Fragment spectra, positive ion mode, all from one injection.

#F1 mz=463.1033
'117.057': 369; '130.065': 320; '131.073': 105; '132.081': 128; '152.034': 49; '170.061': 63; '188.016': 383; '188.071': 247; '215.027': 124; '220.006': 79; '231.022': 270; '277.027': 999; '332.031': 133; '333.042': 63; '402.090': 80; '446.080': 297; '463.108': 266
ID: By mass alone: 132.081 C9H10N+, 130.065 C9H8N+. Often a marker: 130.065 (indole methylene); isomers are possible. Formula: undetermined. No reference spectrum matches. tR 52 s.

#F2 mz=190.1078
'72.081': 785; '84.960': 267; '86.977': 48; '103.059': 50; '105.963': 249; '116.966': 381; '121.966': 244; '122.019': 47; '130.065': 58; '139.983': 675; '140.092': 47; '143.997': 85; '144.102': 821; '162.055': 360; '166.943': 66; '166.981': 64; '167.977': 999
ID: Composition C8H16NO4+; not identified further. Some main peaks are unassigned, so the spectrum may be mixed. tR 100 s.

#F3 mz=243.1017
'71.050': 102 [C4H7O+]; '73.065': 68 [C4H9O+]; '81.070': 65 [C6H9+]; '93.070': 75 [C7H9+]; '97.065': 84 [C6H9O+]; '99.081': 73; '105.070': 67 [C8H9+]; '107.049': 508 [C7H7O+]; '109.101': 71; '123.044': 999 [C7H7O2+]; '133.065': 799 [C9H9O+]; '137.060': 123 [C8H9O2+]; '179.106': 65; '183.138': 307; '197.013': 271; '198.185': 65; '209.118': 217; '215.023': 67
ID: [M+H]+ of C15H14O3; probably Equol, Oc1ccc(C2COc3cc(O)ccc3C2)cc1 or a near isomer. Class: Isoflavonoids. tR 199 s.
Possible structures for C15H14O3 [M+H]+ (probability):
0.47 Equol, Oc1ccc(C2COc3cc(O)ccc3C2)cc1
0.53 not listed

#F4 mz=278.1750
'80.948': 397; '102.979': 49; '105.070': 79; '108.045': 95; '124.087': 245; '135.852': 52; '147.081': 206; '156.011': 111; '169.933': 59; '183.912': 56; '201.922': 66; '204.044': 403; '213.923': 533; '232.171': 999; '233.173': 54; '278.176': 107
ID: Composition C16H24NO3+; not identified further. tR 205 s.

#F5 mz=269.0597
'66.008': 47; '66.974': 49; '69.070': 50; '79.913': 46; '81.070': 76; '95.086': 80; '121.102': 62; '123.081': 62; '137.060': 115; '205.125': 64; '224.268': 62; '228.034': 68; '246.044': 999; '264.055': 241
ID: By mass alone: 137.060 C8H9O2+, 123.081 C8H11O+, 121.102 C9H13+, 95.086 C7H11+, 81.070 C6H9+, 69.070 C5H9+. Formula: undetermined. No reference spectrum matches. tR 225 s.

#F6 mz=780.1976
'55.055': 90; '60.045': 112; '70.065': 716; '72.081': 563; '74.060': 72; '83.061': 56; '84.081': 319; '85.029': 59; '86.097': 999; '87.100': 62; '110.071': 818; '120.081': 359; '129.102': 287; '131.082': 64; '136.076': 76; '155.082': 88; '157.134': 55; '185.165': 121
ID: By mass alone: 157.134 C8H17N2O+, 155.082 C7H11N2O2+, 131.082 C5H11N2O2+, 129.102 C6H13N2O+, 120.081 C8H10N+, 110.071 C5H8N3+, 86.097 C5H12N+, 85.029 C4H5O2+, 84.081 C5H10N+, 83.061 C4H7N2+, 74.060 C3H8NO+, 72.081 C4H10N+, 70.065 C4H8N+, 60.045 C2H6NO+, 55.055 C4H7+. Often a marker: 120.081 (phenylalanine immonium), 110.071 (histidine immonium), 86.097 (leucine or isoleucine immonium); isomers are possible. Formula: undetermined. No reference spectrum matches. tR 260 s.

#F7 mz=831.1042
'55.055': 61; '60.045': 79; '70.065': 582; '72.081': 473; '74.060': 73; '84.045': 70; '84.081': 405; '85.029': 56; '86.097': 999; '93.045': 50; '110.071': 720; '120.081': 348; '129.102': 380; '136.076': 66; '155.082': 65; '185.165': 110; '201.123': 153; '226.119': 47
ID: By mass alone: 136.076 C8H10NO+, 129.102 C6H13N2O+, 120.081 C8H10N+, 110.071 C5H8N3+, 86.097 C5H12N+, 85.029 C4H5O2+, 84.081 C5H10N+, 84.045 C4H6NO+, 74.060 C3H8NO+, 72.081 C4H10N+, 70.065 C4H8N+, 60.045 C2H6NO+, 55.055 C4H7+. Often a marker: 120.081 (phenylalanine immonium), 110.071 (histidine immonium), 86.097 (leucine or isoleucine immonium); isomers are possible. Formula: undetermined. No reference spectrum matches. tR 261 s.

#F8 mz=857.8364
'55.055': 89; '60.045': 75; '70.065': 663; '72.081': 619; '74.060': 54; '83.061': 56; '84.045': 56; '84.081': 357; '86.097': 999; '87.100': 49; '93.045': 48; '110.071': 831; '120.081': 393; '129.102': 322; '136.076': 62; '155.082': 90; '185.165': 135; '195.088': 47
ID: By mass alone: 136.076 C8H10NO+, 120.081 C8H10N+, 110.071 C5H8N3+, 86.097 C5H12N+, 84.081 C5H10N+, 84.045 C4H6NO+, 83.061 C4H7N2+, 74.060 C3H8NO+, 72.081 C4H10N+, 70.065 C4H8N+, 60.045 C2H6NO+, 55.055 C4H7+. Often a marker: 120.081 (phenylalanine immonium), 110.071 (histidine immonium), 86.097 (leucine or isoleucine immonium); isomers are possible. Formula: undetermined. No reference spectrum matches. tR 261 s.

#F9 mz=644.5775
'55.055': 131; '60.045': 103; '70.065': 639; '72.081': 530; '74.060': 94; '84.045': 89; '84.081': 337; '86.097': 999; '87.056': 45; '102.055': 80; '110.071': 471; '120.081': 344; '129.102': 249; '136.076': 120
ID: By mass alone: 120.081 C8H10N+, 86.097 C5H12N+, 84.081 C5H10N+, 84.045 C4H6NO+, 74.060 C3H8NO+, 72.081 C4H10N+, 70.065 C4H8N+, 60.045 C2H6NO+, 55.055 C4H7+. Often a marker: 120.081 (phenylalanine immonium), 86.097 (leucine or isoleucine immonium), 84.081 (lysine or pipecolate immonium); isomers are possible. Formula candidates: C45H74NO+ (score 0.51, explains 68%). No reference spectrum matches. tR 265 s.

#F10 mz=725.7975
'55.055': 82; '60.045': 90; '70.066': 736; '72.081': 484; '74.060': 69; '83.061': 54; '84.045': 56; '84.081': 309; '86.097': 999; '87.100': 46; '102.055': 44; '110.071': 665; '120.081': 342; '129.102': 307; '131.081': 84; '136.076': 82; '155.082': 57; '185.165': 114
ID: By mass alone: 155.082 C7H11N2O2+, 136.076 C8H10NO+, 131.081 C5H11N2O2+, 120.081 C8H10N+, 110.071 C5H8N3+, 86.097 C5H12N+, 84.081 C5H10N+, 84.045 C4H6NO+, 83.061 C4H7N2+, 74.060 C3H8NO+, 72.081 C4H10N+, 70.066 C4H8N+, 60.045 C2H6NO+, 55.055 C4H7+. Often a marker: 120.081 (phenylalanine immonium), 110.071 (histidine immonium), 86.097 (leucine or isoleucine immonium); isomers are possible. Formula: undetermined. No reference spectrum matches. tR 265 s.

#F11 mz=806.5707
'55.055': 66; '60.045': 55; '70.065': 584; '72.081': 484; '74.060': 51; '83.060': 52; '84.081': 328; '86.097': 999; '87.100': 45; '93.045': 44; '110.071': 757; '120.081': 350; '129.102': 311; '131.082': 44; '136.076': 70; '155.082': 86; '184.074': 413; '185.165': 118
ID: By mass alone: 136.076 C8H10NO+, 120.081 C8H10N+, 110.071 C5H8N3+, 86.097 C5H12N+, 84.081 C5H10N+, 83.060 C4H7N2+, 74.060 C3H8NO+, 72.081 C4H10N+, 70.065 C4H8N+, 60.045 C2H6NO+, 55.055 C4H7+. Often a marker: 120.081 (phenylalanine immonium), 110.071 (histidine immonium), 84.081 (lysine or pipecolate immonium); isomers are possible. Formula: undetermined. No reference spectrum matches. tR 266 s.

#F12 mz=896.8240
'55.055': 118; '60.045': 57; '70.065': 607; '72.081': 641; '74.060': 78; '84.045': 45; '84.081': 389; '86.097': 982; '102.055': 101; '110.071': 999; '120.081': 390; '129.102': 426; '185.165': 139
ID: By mass alone: 129.102 C6H13N2O+, 120.081 C8H10N+, 110.071 C5H8N3+, 102.055 C4H8NO2+, 86.097 C5H12N+, 84.081 C5H10N+, 74.060 C3H8NO+, 72.081 C4H10N+, 70.065 C4H8N+, 60.045 C2H6NO+, 55.055 C4H7+. Often a marker: 120.081 (phenylalanine immonium), 110.071 (histidine immonium), 86.097 (leucine or isoleucine immonium); isomers are possible. Formula: undetermined. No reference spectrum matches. tR 268 s.

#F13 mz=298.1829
'67.055': 380 [C5H7+]; '79.054': 413 [C6H7+]; '81.070': 370 [C6H9+]; '91.054': 311 [C7H7+]; '93.070': 308 [C7H9+]; '95.086': 349 [C7H11+]; '105.070': 411 [C8H9+]; '107.086': 247 [C8H11+]; '109.101': 288 [C8H13+]; '115.058': 346 [C6H11S+]; '119.086': 555 [C9H11+]; '121.101': 200 [C9H13+]; '133.101': 251 [C10H13+]; '159.117': 107 [C12H15+]; '161.133': 999 [C12H17+]; '187.148': 93 [C14H19+]; '232.928': 217; '281.157': 329 [C16H25O2S+ loss of NH3]
ID: Best ion formula, uncertain: C16H28NO2S+. Another ion of the same compound would help confirm this. tR 274 s.

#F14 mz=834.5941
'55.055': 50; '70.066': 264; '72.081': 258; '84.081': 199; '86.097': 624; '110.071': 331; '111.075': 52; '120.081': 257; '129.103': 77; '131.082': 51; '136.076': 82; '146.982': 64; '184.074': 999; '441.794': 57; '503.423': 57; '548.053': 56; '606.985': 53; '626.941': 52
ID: By mass alone: 131.082 C5H11N2O2+, 129.103 C6H13N2O+, 120.081 C8H10N+, 110.071 C5H8N3+, 86.097 C5H12N+, 84.081 C5H10N+, 72.081 C4H10N+, 70.066 C4H8N+. Often a marker: 120.081 (phenylalanine immonium), 110.071 (histidine immonium), 84.081 (lysine or pipecolate immonium); isomers are possible. Formula: undetermined. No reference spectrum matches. tR 292 s.

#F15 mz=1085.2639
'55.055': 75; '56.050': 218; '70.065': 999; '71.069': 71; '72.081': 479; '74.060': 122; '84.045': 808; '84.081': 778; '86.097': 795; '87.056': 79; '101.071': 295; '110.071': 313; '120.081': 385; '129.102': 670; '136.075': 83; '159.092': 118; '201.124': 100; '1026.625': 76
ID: By mass alone: 159.092 C10H11N2+, 120.081 C8H10N+, 110.071 C5H8N3+, 101.071 C4H9N2O+, 87.056 C3H7N2O+, 86.097 C5H12N+, 84.081 C5H10N+, 84.045 C4H6NO+, 74.060 C3H8NO+, 72.081 C4H10N+, 70.065 C4H8N+, 56.050 C3H6N+, 55.055 C4H7+. Often a marker: 120.081 (phenylalanine immonium), 110.071 (histidine immonium), 86.097 (leucine or isoleucine immonium); isomers are possible. Formula: undetermined. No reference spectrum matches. tR 321 s.

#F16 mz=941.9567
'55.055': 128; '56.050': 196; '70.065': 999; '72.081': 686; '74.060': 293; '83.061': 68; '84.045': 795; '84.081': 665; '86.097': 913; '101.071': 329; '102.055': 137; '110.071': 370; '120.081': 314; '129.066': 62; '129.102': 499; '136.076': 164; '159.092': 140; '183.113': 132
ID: By mass alone: 159.092 C10H11N2+, 129.102 C6H13N2O+, 129.066 C5H9N2O2+, 120.081 C8H10N+, 110.071 C5H8N3+, 102.055 C4H8NO2+, 101.071 C4H9N2O+, 86.097 C5H12N+, 84.081 C5H10N+, 84.045 C4H6NO+, 83.061 C4H7N2+, 74.060 C3H8NO+, 72.081 C4H10N+, 70.065 C4H8N+, 56.050 C3H6N+, 55.055 C4H7+. Often a marker: 120.081 (phenylalanine immonium), 110.071 (histidine immonium), 86.097 (leucine or isoleucine immonium); isomers are possible. Formula: undetermined. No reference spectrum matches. tR 331 s.

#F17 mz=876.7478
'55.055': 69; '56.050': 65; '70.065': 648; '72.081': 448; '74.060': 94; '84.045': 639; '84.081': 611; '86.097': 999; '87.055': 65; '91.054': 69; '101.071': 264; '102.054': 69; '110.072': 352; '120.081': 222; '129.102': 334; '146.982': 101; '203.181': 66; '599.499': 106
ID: By mass alone: 120.081 C8H10N+, 102.054 C4H8NO2+, 101.071 C4H9N2O+, 91.054 C7H7+, 87.055 C3H7N2O+, 86.097 C5H12N+, 84.081 C5H10N+, 84.045 C4H6NO+, 74.060 C3H8NO+, 72.081 C4H10N+, 70.065 C4H8N+, 56.050 C3H6N+, 55.055 C4H7+. Often a marker: 120.081 (phenylalanine immonium), 86.097 (leucine or isoleucine immonium), 84.081 (lysine or pipecolate immonium); isomers are possible. Formula: undetermined. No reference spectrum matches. tR 334 s.

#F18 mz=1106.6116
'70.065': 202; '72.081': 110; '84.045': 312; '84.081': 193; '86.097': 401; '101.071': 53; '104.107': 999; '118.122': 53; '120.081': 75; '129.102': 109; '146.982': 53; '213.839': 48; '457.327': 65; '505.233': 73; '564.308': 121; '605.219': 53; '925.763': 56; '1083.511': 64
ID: By mass alone: 129.102 C6H13N2O+, 120.081 C8H10N+, 104.107 C5H14NO+, 101.071 C4H9N2O+, 86.097 C5H12N+, 84.081 C5H10N+, 84.045 C4H6NO+, 72.081 C4H10N+, 70.065 C4H8N+. Often a marker: 104.107 (choline), 86.097 (leucine or isoleucine immonium), 84.081 (lysine or pipecolate immonium); isomers are possible. Formula: undetermined. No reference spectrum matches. tR 348 s.

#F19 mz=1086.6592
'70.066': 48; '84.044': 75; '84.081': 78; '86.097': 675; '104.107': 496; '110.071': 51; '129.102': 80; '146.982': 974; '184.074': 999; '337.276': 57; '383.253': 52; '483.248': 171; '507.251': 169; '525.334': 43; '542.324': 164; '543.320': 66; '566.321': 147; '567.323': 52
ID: By mass alone: 129.102 C6H13N2O+, 110.071 C5H8N3+, 104.107 C5H14NO+, 86.097 C5H12N+, 84.081 C5H10N+, 84.044 C4H6NO+. Often a marker: 104.107 (choline); isomers are possible. Formula: undetermined. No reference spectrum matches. tR 360 s.

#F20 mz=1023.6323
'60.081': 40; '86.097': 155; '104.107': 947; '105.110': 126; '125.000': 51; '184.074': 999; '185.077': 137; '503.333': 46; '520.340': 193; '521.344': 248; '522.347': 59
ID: By mass alone: 104.107 C5H14NO+, 86.097 C5H12N+. Often a marker: 104.107 (choline); isomers are possible. Formula: undetermined. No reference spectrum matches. tR 362 s.

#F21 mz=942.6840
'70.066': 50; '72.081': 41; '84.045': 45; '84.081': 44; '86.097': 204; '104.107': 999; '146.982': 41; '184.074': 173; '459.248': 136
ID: By mass alone: 104.107 C5H14NO+, 86.097 C5H12N+. Often a marker: 104.107 (choline); isomers are possible. Formula: undetermined. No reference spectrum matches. tR 378 s.

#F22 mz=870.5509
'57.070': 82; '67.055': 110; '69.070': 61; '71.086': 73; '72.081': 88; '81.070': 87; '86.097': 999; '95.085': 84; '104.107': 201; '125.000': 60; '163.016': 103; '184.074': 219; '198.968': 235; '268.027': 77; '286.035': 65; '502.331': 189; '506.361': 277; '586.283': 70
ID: By mass alone: 104.107 C5H14NO+, 95.085 C7H11+, 86.097 C5H12N+, 81.070 C6H9+, 72.081 C4H10N+, 71.086 C5H11+, 69.070 C5H9+, 67.055 C5H7+, 57.070 C4H9+. Often a marker: 104.107 (choline); isomers are possible. Formula: undetermined. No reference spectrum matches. tR 400 s.

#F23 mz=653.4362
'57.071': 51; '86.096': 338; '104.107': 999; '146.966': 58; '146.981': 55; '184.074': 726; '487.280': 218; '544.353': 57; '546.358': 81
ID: By mass alone: 104.107 C5H14NO+, 86.096 C5H12N+, 57.071 C4H9+. Often a marker: 104.107 (choline); isomers are possible. Formula: undetermined. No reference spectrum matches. tR 412 s.

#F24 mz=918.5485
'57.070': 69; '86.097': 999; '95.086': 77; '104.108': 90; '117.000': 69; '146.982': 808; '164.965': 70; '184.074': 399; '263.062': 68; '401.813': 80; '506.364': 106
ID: By mass alone: 104.108 C5H14NO+, 95.086 C7H11+, 86.097 C5H12N+, 57.070 C4H9+. Formula: undetermined. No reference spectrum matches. tR 440 s.

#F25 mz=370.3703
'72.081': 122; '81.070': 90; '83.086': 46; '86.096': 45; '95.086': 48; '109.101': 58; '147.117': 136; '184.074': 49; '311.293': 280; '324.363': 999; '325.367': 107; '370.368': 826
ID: By mass alone: 147.117 C11H15+, 109.101 C8H13+, 81.070 C6H9+, 72.081 C4H10N+. Formula: undetermined. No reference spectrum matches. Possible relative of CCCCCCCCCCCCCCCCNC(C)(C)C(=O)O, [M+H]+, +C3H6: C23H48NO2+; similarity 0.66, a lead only. tR 441 s.
